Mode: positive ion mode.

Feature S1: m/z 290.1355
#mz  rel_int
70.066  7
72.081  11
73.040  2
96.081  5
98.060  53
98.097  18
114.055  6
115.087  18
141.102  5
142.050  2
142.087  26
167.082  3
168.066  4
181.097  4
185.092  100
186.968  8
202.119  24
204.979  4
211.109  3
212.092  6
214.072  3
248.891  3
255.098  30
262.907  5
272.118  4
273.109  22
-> Tentative composition C11H20N3O6+. Class: Carboxylic acids and derivatives. Retention 5.6 min.
Structure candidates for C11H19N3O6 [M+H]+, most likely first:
  0.14 2-[(4-amino-4-oxobutan-2-yl)carbamoylamino]hexanedioic acid, CC(CC(N)=O)NC(=O)NC(CCCC(=O)O)C(=O)O
  0.86 something else
Peaks:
  70.066 C4H8N+
  72.081 C4H10N+
  96.081 C6H10N+
  98.060 C5H8NO+
  98.097 C6H12N+
  114.055 C5H8NO2+
  115.087 C5H11N2O+
  141.102 C7H13N2O+
  142.087 C7H12NO2+
  168.066 C8H10NO3+
  181.097 C9H13N2O2+
  185.092 C8H13N2O3+
  202.119 C8H16N3O3+ (loss of C3H4O3)
  212.092 C10H14NO4+ (loss of CH6N2O2)
  255.098 C11H15N2O5+ (loss of H2O + NH3)
  273.109 C11H17N2O6+ (loss of NH3)

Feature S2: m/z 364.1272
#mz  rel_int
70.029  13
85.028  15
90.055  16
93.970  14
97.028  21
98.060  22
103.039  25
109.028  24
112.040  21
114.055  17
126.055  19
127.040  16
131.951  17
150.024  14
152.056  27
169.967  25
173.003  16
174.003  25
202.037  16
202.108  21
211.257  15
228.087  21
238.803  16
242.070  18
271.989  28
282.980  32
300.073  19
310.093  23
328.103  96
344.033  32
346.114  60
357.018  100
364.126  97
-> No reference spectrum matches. Formula: undetermined. Fragments with one fitting formula: 127.040 C6H7O3+, 126.055 C6H8NO2+, 114.055 C5H8NO2+, 112.040 C5H6NO2+, 103.039 C4H7O3+, 98.060 C5H8NO+, 97.028 C5H5O2+, 90.055 C3H8NO2+, 85.028 C4H5O2+, 70.029 C3H4NO+. Retention 5.0 min.

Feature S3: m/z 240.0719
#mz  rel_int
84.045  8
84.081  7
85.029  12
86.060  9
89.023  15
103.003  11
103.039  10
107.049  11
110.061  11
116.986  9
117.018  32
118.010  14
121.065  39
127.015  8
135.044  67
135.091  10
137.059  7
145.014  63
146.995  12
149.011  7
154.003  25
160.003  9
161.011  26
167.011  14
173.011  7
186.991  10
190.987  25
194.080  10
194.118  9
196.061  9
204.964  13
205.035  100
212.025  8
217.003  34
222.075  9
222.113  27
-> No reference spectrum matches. Formula: undetermined. Losses from the precursor: H2O + NH3 to 205.035. Fragments with one fitting formula: 117.018 C4H5O4+, 103.039 C4H7O3+, 103.003 C3H3O4+, 89.023 C3H5O3+. Retention 3.9 min.

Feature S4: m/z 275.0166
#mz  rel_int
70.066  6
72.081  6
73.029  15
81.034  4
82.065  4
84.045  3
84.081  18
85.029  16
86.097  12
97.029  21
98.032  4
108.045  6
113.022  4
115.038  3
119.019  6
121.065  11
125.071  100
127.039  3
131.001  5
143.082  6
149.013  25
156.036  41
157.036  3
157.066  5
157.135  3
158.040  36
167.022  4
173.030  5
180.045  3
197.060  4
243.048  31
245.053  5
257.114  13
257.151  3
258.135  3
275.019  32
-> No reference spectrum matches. Candidate ion formulas, none certain: C9H11N2O4S2+, score 0.08. Fragments with one fitting formula: 97.029 C5H5O2+, 85.029 C4H5O2+, 73.029 C3H5O2+, 72.081 C4H10N+, 70.066 C4H8N+. Retention 1.3 min.

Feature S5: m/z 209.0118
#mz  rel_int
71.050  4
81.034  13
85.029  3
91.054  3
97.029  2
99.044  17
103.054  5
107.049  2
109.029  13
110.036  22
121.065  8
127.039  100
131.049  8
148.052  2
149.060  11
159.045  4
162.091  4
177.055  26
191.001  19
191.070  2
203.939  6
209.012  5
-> Tentative composition C6H9O6S+. Retention 5.0 min.
Peaks:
  71.050 C4H7O+
  81.034 C5H5O+
  99.044 C5H7O2+
  109.029 C6H5O2+ (loss of H4O4S)
  110.036 C6H6O2+•
  127.039 C6H7O3+ (loss of H2O3S)
  191.001 C6H7O5S+ (loss of H2O)
  209.012 C6H9O6S+ precursor

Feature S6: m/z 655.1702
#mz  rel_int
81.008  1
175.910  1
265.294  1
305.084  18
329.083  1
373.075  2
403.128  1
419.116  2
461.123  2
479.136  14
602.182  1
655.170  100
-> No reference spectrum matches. Candidate ion formulas, none certain: C36H28N2NaO9+, score 0.11. Retention 3.7 min.

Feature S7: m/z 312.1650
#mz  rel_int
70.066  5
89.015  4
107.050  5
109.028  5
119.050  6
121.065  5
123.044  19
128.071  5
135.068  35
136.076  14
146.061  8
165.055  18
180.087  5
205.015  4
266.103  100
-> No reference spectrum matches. Formula: undetermined. Fragments with one fitting formula: 136.076 C8H10NO+, 123.044 C7H7O2+, 121.065 C8H9O+, 109.028 C6H5O2+, 107.050 C7H7O+, 70.066 C4H8N+. Retention 5.2 min.

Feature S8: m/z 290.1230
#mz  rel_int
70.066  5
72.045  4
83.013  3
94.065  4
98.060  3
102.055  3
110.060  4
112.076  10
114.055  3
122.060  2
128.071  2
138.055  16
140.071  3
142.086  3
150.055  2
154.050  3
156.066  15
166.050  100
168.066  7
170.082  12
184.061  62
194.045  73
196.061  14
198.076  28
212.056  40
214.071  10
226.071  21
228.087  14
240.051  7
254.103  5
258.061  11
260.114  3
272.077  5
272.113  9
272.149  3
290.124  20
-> Tentative composition C12H20NO7+. This scan alone may not settle the call. Retention 6.0 min.
Peaks:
  70.066 C4H8N+
  94.065 C6H8N+
  110.060 C6H8NO+
  112.076 C6H10NO+
  138.055 C7H8NO2+
  156.066 C7H10NO3+
  168.066 C8H10NO3+
  170.082 C8H12NO3+
  184.061 C8H10NO4+
  194.045 C9H8NO4+ (loss of C3H12O3)
  196.061 C9H10NO4+ (loss of C3H10O3)
  198.076 C9H12NO4+ (loss of C3H8O3)
  212.056 C9H10NO5+ (loss of C3H10O2)
  214.071 C9H12NO5+ (loss of C3H8O2)
  226.071 C10H12NO5+ (loss of C2H8O2)
  228.087 C10H14NO5+ (loss of C2H6O2)
  254.103 C12H16NO5+ (loss of 2 H2O)
  272.113 C12H18NO6+ (loss of H2O)
  290.124 C12H20NO7+ precursor

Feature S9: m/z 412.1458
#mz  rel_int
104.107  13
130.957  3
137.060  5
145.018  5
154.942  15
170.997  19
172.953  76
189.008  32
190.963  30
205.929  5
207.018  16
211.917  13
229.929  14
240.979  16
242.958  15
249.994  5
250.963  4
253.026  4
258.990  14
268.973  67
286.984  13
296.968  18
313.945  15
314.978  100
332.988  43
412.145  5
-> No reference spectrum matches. Formula: undetermined. Fragments with one fitting formula: 137.060 C8H9O2+, 104.107 C5H14NO+. Retention 4.2 min.

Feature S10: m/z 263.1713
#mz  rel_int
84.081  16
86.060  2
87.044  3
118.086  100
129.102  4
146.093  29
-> Tentative composition C10H23N4O4+. This ion alone may not settle the call. Retention 1.2 min.
Peaks:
  84.081 C5H10N+
  118.086 C5H12NO2+
  129.102 C6H13N2O+
  146.093 C5H12N3O2+

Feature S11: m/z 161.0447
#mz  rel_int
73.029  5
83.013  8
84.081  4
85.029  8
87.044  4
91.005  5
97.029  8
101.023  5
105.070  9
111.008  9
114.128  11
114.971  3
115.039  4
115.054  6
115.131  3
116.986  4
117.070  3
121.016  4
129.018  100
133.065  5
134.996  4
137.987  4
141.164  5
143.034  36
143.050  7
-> Likely formula C6H8O5 ([M+H]+, ion C6H9O5+). Retention 3.7 min.
Peaks:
  73.029 C3H5O2+ (loss of C3H4O3)
  83.013 C4H3O2+ (loss of C2H6O3)
  85.029 C4H5O2+ (loss of C2H4O3)
  97.029 C5H5O2+ (loss of CH2O2 + H2O)
  101.023 C4H5O3+ (loss of C2H4O2)
  111.008 C5H3O3+ (loss of CH6O2)
  129.018 C5H5O4+ (loss of CH4O)
  143.034 C6H7O4+ (loss of H2O)

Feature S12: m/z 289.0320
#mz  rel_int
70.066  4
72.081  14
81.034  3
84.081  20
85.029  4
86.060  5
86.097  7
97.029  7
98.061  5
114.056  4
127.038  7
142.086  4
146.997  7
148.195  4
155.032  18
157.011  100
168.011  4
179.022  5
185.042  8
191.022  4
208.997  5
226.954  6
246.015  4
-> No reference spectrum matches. Formula: undetermined. Fragments with one fitting formula: 98.061 C5H8NO+, 97.029 C5H5O2+, 86.097 C5H12N+, 86.060 C4H8NO+, 84.081 C5H10N+, 72.081 C4H10N+. Retention 3.5 min.

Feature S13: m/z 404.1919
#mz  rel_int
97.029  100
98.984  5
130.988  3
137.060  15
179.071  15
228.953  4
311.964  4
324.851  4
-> Tentative composition C18H30NO9+. Retention 4.0 min.
Peaks:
  97.029 C5H5O2+
  137.060 C8H9O2+
  179.071 C10H11O3+

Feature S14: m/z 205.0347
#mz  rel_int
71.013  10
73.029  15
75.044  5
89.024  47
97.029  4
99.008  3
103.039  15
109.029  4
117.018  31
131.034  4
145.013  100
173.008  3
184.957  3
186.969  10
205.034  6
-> Tentative composition C7H9O7+. Retention 5.8 min.
Peaks:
  71.013 C3H3O2+
  73.029 C3H5O2+
  75.044 C3H7O2+
  89.024 C3H5O3+
  103.039 C4H7O3+
  109.029 C6H5O2+ (loss of CH4O5)
  117.018 C4H5O4+ (loss of C3H4O3)
  131.034 C5H7O4+ (loss of C2H2O3)
  145.013 C5H5O5+ (loss of C2H4O2)
  205.034 C7H9O7+ precursor

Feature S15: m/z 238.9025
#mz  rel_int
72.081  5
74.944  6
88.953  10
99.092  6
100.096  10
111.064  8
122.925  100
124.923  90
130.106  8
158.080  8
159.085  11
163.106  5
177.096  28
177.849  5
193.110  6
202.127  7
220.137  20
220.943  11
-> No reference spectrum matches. Formula: undetermined. Retention 0.9 min.

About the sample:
Organism listed for the study: Solanum lycopersicum
Acquired on: Q Exactive
Method: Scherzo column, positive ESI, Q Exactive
Material: soil
Extract: methanol-water (1:1)
Title: Tomato Endophyte Positive Mode
Accession: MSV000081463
